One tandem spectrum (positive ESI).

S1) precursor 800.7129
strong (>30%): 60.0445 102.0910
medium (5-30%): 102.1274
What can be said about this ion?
Small ions: 102.1274 C6H16N+, 102.0910 C5H12NO+, 60.0445 C2H6NO+. tR 16.8 min.

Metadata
Organism or sample type: Staphylococcus aureus
MS platform: Q Exactive Plus
Sample metadata: strain: SA113; extract: trypsin digest in MeOH/H2O 1:1; material: purified lipoprotein Lpl1 tryptic digest
Dataset: Staphylococcus aureus lipopeptides
Repository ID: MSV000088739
